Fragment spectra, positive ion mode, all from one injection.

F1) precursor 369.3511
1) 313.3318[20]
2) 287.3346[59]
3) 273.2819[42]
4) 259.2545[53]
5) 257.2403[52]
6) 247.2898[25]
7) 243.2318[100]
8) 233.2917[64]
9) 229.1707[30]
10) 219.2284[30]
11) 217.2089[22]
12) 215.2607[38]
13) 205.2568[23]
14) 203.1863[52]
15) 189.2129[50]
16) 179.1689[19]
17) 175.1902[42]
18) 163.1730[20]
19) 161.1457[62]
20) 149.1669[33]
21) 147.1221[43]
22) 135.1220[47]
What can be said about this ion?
Composition C27H45+; not identified further. This scan alone may not settle the call. Much of the strong signal is not assigned to this ion. Retention 30.3 min.

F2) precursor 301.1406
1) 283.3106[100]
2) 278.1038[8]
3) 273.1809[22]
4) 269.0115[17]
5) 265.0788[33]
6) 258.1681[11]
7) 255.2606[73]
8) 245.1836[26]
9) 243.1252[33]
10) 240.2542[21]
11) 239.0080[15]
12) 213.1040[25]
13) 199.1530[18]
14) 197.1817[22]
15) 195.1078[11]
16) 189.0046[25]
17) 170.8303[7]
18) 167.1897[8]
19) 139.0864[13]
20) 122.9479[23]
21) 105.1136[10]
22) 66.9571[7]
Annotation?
Composition C16H22NaO4+; not identified further. Another ion of the same compound would help confirm this. Much of the strong signal is not assigned to this ion. Retention 30.3 min.

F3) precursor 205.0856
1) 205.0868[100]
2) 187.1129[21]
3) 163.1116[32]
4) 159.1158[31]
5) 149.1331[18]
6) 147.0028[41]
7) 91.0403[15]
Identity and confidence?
Composition C12H13O3+; not identified further. This scan alone may not settle the call. Retention 30.4 min.

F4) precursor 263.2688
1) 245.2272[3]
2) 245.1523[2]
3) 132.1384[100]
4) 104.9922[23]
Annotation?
Best ion formula, uncertain: C14H35N2O2+. (p = 0.74). Retention 30.4 min.
Annotated peaks: 132.1384 C7H18NO+ (C7H17NO lost)

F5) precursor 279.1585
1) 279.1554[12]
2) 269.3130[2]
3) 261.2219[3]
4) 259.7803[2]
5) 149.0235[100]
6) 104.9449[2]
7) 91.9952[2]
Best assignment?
Likely formula C16H22O4 ([M+H]+, ion C16H23O4+). Likely class: Benzene and substituted derivatives. (p = 0.85). Retention 30.9 min.
Annotated peaks: 149.0235 C8H5O3+ (C8H18O lost)
Candidates for C16H22O4 [M+H]+, with the chance of each: Dibutyl phthalate, CCCCOC(=O)c1ccccc1C(=O)OCCCC: 0.29; Diisobutyl phthalate, CC(C)COC(=O)c1ccccc1C(=O)OCC(C)C: 0.07; Octyl hydrogen phthalate, CCCCCCCCOC(=O)c1ccccc1C(=O)O: 0.07; none of these: 0.57

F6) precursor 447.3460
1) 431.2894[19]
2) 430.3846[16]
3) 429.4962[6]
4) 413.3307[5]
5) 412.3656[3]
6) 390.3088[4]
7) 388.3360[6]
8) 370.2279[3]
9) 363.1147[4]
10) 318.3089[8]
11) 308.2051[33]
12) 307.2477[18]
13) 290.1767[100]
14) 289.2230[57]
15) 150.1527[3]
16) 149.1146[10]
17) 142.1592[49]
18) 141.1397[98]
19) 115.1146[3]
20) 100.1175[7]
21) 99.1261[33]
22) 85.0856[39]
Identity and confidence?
Best ion formula, uncertain: C28H47O4+. This scan alone may not settle the call. Much of the strong signal is not assigned to this ion. Retention 30.4 min.

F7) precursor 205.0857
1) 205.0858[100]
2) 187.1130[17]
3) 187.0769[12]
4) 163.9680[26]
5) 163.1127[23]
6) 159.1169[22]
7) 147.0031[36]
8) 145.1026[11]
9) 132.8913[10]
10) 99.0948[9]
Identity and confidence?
Best ion formula, uncertain: C12H13O3+. This scan alone may not settle the call. Retention 31.0 min.

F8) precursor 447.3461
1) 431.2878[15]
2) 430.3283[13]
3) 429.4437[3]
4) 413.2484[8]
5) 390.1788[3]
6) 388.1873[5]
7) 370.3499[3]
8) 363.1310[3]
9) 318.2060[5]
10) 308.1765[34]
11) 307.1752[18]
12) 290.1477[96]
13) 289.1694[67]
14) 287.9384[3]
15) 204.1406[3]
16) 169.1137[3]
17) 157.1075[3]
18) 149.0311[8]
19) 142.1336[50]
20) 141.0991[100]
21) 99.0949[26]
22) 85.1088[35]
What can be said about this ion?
Composition C28H47O4+; not identified further. This scan alone may not settle the call. Much of the strong signal is not assigned to this ion. Retention 31.0 min.

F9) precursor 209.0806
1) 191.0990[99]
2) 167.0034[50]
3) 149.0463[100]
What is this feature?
Composition C11H13O4+; not identified further. This scan alone may not settle the call. Much of the strong signal is not assigned to this ion. Retention 30.7 min.

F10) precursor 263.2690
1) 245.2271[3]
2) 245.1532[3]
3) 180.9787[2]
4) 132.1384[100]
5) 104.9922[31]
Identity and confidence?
Best ion formula, uncertain: C14H35N2O2+. (p = 0.74). Retention 30.6 min.
Annotated peaks: 132.1384 C7H18NO+ (C7H17NO lost)

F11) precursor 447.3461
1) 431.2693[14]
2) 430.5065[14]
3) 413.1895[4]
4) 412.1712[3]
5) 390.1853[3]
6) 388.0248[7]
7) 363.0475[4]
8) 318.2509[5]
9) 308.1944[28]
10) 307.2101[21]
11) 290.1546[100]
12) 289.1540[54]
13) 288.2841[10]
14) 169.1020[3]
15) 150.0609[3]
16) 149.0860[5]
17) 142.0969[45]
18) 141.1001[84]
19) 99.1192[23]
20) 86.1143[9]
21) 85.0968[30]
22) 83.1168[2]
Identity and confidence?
Best ion formula, uncertain: C28H47O4+. Much of the strong signal is not assigned to this ion. Retention 30.2 min.

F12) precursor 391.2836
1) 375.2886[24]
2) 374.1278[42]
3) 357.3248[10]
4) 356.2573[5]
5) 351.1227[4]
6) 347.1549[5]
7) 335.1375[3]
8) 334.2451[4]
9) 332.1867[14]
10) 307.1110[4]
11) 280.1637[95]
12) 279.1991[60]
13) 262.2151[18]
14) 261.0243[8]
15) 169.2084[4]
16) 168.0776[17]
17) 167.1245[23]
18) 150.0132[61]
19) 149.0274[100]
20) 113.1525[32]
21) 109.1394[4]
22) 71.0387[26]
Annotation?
Best ion formula, uncertain: C24H39O4+. Much of the strong signal is not assigned to this ion. Retention 30.1 min.

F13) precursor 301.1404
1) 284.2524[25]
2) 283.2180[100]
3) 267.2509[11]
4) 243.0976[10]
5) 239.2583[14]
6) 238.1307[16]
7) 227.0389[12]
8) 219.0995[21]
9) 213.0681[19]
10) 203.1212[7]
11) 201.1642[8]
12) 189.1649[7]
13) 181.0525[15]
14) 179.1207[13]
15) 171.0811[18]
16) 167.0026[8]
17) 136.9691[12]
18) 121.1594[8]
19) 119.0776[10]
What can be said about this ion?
Best ion formula, uncertain: C16H22NaO4+. This scan alone may not settle the call. Retention 30.9 min.

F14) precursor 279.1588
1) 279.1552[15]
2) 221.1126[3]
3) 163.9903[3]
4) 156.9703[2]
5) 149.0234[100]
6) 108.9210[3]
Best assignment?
Likely formula C16H22O4 ([M+H]+, ion C16H23O4+). Likely class: Benzene and substituted derivatives. (p = 0.77). Retention 30.7 min.
Annotated peaks: 149.0234 C8H5O3+ (C8H18O lost)
Candidates for C16H22O4 [M+H]+, with the chance of each: Dibutyl phthalate, CCCCOC(=O)c1ccccc1C(=O)OCCCC: 0.27; Diisobutyl phthalate, CC(C)COC(=O)c1ccccc1C(=O)OCC(C)C: 0.09; Octyl hydrogen phthalate, CCCCCCCCOC(=O)c1ccccc1C(=O)O: 0.07; none of these: 0.57

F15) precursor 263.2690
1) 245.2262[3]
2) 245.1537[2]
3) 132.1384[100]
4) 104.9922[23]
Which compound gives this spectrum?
Best ion formula, uncertain: C14H35N2O2+. (p = 0.74). Retention 30.1 min.
Annotated peaks: 132.1384 C7H18NO+ (C7H17NO lost)

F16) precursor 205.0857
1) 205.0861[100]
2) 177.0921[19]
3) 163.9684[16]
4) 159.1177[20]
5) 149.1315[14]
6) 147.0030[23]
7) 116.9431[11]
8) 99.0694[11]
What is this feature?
Best ion formula, uncertain: C12H13O3+. This scan alone may not settle the call. Retention 30.2 min.

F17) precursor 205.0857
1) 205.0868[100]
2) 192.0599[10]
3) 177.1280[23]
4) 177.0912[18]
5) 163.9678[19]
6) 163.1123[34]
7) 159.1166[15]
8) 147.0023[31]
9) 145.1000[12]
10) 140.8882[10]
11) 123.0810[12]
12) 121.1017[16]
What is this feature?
Best ion formula, uncertain: C12H13O3+. This spectrum alone may not be enough to confirm it. Retention 30.6 min.

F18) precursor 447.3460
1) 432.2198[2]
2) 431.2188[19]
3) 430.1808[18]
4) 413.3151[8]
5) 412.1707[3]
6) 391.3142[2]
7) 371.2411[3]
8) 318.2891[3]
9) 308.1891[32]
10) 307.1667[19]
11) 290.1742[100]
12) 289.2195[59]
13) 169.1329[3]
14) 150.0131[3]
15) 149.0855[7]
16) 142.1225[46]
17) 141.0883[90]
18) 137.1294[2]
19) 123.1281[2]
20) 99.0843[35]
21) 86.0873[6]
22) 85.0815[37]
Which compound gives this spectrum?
Composition C28H47O4+; not identified further. This scan alone may not settle the call. Much of the strong signal is not assigned to this ion. Retention 30.8 min.

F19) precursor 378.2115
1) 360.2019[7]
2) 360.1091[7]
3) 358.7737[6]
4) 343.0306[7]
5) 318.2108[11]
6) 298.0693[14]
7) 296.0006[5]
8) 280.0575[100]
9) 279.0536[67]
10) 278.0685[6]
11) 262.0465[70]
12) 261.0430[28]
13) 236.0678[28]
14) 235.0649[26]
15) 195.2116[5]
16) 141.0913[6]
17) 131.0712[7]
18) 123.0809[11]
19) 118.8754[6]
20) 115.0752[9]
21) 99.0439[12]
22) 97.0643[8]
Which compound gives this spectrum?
Small ions: 141.0913 C8H13O2+, 123.0809 C8H11O+, 115.0752 C6H11O2+, 99.0439 C5H7O2+. Retention 30.5 min.

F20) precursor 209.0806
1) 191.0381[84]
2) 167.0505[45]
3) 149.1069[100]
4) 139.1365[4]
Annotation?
Composition C11H13O4+; not identified further. This scan alone may not settle the call. Much of the strong signal is not assigned to this ion. Retention 30.3 min.

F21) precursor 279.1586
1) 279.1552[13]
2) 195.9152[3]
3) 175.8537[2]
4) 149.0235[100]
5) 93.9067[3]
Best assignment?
Likely formula C16H22O4 ([M+H]+, ion C16H23O4+). Likely class: Benzene and substituted derivatives. (p = 0.77). Retention 30.1 min.
Annotated peaks: 149.0235 C8H5O3+ (C8H18O lost)
Candidates for C16H22O4 [M+H]+, with the chance of each: Dibutyl phthalate, CCCCOC(=O)c1ccccc1C(=O)OCCCC: 0.27; Diisobutyl phthalate, CC(C)COC(=O)c1ccccc1C(=O)OCC(C)C: 0.07; Octyl hydrogen phthalate, CCCCCCCCOC(=O)c1ccccc1C(=O)O: 0.07; none of these: 0.59

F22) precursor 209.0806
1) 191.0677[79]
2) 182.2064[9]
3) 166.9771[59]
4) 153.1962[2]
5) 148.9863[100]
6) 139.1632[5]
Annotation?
Likely formula C11H12O4 ([M+H]+, ion C11H13O4+). Much of the strong signal is not assigned to this ion. Retention 30.9 min.

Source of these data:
Organism or sample type: Homo sapiens
Mass spectrometer: LTQ Orbitrap Velos
Material: hepatocarcinoma cell line cells
Time: 8 h
Method: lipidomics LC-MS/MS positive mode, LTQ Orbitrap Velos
Extract: chloroform/methanol lipid phase (MPLEx)
Treatment: Ebola virus infection
Dataset: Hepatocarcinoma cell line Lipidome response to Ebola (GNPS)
